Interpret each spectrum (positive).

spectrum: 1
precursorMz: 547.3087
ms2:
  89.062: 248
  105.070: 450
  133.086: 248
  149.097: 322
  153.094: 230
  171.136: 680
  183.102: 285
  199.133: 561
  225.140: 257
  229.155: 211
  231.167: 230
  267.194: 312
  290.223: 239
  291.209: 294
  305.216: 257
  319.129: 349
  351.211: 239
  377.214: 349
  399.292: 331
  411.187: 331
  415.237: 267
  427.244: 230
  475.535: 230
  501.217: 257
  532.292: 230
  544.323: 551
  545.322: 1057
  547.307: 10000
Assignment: Fragments with one fitting formula: 149.097 C10H13O+, 105.070 C8H9+. Observed at 5.4 min.

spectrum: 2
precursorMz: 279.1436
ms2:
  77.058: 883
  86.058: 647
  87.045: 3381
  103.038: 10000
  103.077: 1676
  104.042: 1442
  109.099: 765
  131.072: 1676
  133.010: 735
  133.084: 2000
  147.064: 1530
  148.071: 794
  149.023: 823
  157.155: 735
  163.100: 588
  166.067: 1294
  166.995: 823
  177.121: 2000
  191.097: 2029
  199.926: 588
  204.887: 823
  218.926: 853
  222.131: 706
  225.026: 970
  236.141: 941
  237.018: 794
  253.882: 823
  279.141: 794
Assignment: Tentative composition C12H23O7+. Observed at 2.2 min.

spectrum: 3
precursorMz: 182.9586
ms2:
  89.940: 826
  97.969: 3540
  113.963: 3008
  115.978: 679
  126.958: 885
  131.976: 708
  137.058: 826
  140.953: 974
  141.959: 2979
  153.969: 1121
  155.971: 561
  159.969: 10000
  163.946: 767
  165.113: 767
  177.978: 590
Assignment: Likely inorganic or metal-containing ion. Estimated probability 0.80. Observed at 1.4 min.

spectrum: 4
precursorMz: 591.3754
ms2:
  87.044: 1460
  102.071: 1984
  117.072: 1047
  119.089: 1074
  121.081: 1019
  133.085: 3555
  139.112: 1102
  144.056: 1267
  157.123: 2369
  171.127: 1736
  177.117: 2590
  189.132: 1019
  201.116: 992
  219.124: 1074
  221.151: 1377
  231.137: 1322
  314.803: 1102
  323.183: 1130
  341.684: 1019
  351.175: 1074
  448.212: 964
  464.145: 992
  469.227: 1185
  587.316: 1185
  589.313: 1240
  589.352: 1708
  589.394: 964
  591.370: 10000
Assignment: Fragments with one fitting formula: 139.112 C9H15O+, 87.044 C4H7O2+. Observed at 4.7 min.

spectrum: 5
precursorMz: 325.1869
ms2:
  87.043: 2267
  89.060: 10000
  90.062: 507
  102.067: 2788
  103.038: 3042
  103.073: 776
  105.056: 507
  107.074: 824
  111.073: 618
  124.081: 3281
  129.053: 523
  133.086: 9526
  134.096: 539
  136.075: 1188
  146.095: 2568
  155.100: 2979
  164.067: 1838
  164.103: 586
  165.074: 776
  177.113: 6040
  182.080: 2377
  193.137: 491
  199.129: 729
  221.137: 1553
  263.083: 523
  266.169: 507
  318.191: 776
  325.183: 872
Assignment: Candidate ion formulas, none certain: C14H29O8+, score 0.14; C15H25N4O4+, score 0.10. Fragments with one fitting formula: 146.095 C10H12N+, 134.096 C9H12N+, 103.038 C4H7O3+, 89.060 C4H9O2+. Observed at 3.1 min.

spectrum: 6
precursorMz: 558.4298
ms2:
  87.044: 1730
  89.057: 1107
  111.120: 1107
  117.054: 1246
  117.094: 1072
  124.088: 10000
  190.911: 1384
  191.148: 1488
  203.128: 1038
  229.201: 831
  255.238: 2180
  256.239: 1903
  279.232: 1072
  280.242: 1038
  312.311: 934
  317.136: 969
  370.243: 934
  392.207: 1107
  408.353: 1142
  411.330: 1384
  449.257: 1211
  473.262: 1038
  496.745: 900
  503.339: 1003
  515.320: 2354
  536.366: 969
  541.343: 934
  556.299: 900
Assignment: Fragments with one fitting formula: 117.054 C5H9O3+, 87.044 C4H7O2+. Observed at 9.1 min.

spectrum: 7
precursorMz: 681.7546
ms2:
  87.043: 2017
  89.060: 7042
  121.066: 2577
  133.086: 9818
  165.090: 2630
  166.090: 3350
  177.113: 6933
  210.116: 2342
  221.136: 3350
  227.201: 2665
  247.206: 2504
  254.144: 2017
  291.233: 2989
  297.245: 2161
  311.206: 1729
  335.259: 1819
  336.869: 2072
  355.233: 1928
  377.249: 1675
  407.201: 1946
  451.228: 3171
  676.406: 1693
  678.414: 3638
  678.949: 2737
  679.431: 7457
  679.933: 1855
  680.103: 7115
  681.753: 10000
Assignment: Fragments with one fitting formula: 89.060 C4H9O2+, 87.043 C4H7O2+. Observed at 6.1 min.

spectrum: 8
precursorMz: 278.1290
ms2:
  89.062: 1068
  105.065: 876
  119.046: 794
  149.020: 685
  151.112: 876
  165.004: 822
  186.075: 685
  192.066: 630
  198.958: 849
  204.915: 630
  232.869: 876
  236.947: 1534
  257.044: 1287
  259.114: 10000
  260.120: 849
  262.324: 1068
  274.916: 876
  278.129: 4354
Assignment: Fragments with one fitting formula: 151.112 C10H15O+, 105.065 C3H9N2O2+. Observed at 1.7 min.

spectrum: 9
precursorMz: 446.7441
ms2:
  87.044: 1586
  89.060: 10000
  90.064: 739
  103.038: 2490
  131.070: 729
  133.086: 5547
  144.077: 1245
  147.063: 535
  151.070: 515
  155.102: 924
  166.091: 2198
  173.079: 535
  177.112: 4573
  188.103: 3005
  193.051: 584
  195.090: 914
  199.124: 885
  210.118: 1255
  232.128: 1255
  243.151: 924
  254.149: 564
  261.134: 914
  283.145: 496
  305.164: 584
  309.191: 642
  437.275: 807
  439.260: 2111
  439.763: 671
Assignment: Fragments with one fitting formula: 103.038 C4H7O3+, 89.060 C4H9O2+, 87.044 C4H7O2+. Observed at 3.4 min.

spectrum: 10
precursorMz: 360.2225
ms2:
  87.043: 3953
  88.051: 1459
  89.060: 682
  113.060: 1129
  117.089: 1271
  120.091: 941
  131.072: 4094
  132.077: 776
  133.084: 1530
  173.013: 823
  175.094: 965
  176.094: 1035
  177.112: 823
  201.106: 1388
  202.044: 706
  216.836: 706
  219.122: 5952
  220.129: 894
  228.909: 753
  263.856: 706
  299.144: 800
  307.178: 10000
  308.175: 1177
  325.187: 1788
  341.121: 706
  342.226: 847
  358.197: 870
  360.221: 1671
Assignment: Fragments with one fitting formula: 113.060 C6H9O2+, 89.060 C4H9O2+, 87.043 C4H7O2+. Observed at 2.3 min.

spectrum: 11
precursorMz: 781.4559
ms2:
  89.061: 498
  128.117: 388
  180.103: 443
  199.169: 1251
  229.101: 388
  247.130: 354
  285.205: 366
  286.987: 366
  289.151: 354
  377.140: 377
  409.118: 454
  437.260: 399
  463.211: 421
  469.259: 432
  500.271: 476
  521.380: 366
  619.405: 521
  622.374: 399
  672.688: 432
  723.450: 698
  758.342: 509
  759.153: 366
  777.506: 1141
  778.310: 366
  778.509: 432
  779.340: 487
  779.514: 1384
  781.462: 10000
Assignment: Neutral losses: C6H10O5 to 619.405. Fragments with one fitting formula: 128.117 C6H14N3+. Observed at 5.7 min.

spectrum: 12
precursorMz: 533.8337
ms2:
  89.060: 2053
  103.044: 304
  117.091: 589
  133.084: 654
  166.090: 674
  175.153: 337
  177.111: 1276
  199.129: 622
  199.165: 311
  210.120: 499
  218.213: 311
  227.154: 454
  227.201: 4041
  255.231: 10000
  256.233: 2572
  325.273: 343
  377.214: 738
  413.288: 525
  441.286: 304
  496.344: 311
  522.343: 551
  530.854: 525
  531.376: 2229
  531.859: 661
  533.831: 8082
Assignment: Fragments with one fitting formula: 117.091 C6H13O2+, 89.060 C4H9O2+. Observed at 6.7 min.

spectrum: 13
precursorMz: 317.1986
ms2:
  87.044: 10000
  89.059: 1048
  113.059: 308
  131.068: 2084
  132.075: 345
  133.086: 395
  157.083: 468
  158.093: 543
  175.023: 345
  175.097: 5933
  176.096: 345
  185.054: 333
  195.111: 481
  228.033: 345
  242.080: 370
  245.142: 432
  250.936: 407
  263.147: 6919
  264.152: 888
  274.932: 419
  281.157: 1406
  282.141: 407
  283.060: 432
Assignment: Fragments with one fitting formula: 89.059 C4H9O2+, 87.044 C4H7O2+. Observed at 2.1 min.

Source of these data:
Species: Homo sapiens
MS platform: maXis impact HD
Extract: 90% ethanol-water
Material: stool (fecal swab)
Method: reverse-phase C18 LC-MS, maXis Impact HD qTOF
Dataset: American Gut Phase 1 - Metabolomics
Keywords: human, stool, fecal, metabolome
